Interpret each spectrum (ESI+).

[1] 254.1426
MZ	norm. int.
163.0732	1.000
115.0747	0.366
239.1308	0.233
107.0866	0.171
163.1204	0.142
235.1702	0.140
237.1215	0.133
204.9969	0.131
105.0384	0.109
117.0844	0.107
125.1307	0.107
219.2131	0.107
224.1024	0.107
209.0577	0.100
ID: Low-mass fragments fit 125.1307 C9H17+, 107.0866 C8H11+. Retention 4.3 min.

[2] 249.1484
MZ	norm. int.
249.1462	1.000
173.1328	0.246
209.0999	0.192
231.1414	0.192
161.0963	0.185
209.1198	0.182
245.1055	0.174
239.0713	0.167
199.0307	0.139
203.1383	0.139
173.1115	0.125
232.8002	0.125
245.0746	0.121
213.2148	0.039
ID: Tentative composition C15H21O3+. Retention 4.5 min.

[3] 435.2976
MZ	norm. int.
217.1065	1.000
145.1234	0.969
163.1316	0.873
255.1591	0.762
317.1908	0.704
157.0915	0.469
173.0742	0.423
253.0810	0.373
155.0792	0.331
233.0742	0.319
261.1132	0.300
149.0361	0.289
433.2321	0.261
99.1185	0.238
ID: Composition C22H43O8+; not identified further. A better scan would help confirm this. Much of the strong signal is not assigned to this ion. Retention 6.0 min.

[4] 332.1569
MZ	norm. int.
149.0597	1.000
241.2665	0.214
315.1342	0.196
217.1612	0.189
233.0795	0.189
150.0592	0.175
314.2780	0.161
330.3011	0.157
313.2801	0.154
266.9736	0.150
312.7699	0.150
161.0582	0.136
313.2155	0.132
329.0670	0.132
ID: Tentative formulas, best first: C17H22N3O4+ (score 0.35, explains 37%). Retention 7.2 min.

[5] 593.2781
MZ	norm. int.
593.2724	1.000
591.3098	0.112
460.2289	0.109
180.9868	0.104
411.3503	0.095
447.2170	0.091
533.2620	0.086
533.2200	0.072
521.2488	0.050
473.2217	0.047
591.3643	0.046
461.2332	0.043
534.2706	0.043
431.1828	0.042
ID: Neutral losses: C2H4O2 to 533.2620, C6H10O4 to 447.2170. Retention 7.5 min.

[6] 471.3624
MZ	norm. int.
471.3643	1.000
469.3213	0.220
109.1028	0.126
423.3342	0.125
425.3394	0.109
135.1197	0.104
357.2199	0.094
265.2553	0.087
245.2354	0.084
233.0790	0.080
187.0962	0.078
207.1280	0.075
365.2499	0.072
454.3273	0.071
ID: Low-mass fragments fit 109.1028 C8H13+. Retention 7.7 min.

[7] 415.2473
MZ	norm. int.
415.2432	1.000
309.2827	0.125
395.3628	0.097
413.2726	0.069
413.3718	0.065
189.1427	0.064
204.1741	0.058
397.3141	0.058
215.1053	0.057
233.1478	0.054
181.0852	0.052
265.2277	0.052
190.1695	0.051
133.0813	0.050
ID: Unassigned. Retention 7.8 min.

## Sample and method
Source given for the study: environmental samples
Acquired on: maXis
Study design: Soil swabs were collected near human cadavers placed outdoors at three facilities across four seasons to follow metabolite changes during decomposition. Blank swabs and solvent blanks were included.
Treatment: cadaver decomposition
Setting: temperate forest facility
Method: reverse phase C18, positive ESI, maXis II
Material: soil swab near human cadaver
Dataset: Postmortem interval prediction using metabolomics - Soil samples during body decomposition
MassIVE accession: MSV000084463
